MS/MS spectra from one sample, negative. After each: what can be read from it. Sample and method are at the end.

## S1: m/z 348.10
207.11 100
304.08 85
[M-H]- of C16H19N3O4S; a weak lead is Ampicillin, CC1(C)SC2C(NC(=O)C(N)c3ccccc3)C(=O)N2C1C(=O)O or something close to it. A better scan would help confirm this. Retention time: 33.4 min. Energy setting: 35.
Ranked candidates for C16H19N3O4S [M-H]-: Ampicillin, CC1(C)SC2C(NC(=O)C(N)c3ccccc3)C(=O)N2C1C(=O)O 0.56 | CC1(C)SC2CN(NC(=O)Cc3ccccc3)C(=O)N2C1C(=O)O 0.06 | Penicillin T, CC1(C)SC2C(NC(=O)Cc3ccc(N)cc3)C(=O)N2C1C(=O)O 0.06 | cephradine, CC1=C(C(=O)O)N2C(=O)C(NC(=O)C(N)C3=CCC=CC3)C2SC1 0.04 | none of these 0.28

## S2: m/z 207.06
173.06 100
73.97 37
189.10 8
Ion formula probably C10H11N2OS-. Possibly formed in the source. Retention time: 33.4 min. Energy setting: 35.

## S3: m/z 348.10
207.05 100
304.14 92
[M-H]- of C16H19N3O4S; a weak lead is Ampicillin, CC1(C)SC2C(NC(=O)C(N)c3ccccc3)C(=O)N2C1C(=O)O or something close to it. A better scan would help confirm this. Retention time: 33.4 min. Energy setting: 35.
Ranked candidates for C16H19N3O4S [M-H]-: Ampicillin, CC1(C)SC2C(NC(=O)C(N)c3ccccc3)C(=O)N2C1C(=O)O 0.56 | CC1(C)SC2CN(NC(=O)Cc3ccccc3)C(=O)N2C1C(=O)O 0.06 | Penicillin T, CC1(C)SC2C(NC(=O)Cc3ccc(N)cc3)C(=O)N2C1C(=O)O 0.06 | cephradine, CC1=C(C(=O)O)N2C(=O)C(NC(=O)C(N)C3=CCC=CC3)C2SC1 0.04 | none of these 0.28

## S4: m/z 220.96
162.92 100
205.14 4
The ion is C8H5Cl2O3-. The selected precursor is its M+2 isotope peak. Retention time: 33.4 min. Energy setting: 35.

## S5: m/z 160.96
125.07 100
Ion formula probably C6H3Cl2O-. A better scan would help confirm this. Retention time: 33.4 min. Energy setting: 35.

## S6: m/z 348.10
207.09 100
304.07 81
Ion formula probably C16H18N3O4S-. A better scan would help confirm this. Retention time: 33.4 min. Energy setting: 35.

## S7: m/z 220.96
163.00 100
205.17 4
The ion is C8H5Cl2O3-. The selected precursor is its M+2 isotope peak. Retention time: 33.4 min. Energy setting: 35.

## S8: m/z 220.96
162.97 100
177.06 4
Ion formula probably C8H5Cl2O3-. The selected precursor is its M+2 isotope peak. Retention time: 33.4 min. Energy setting: 35.

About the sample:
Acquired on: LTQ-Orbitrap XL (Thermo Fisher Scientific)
Sample metadata: a blank or control run
Title: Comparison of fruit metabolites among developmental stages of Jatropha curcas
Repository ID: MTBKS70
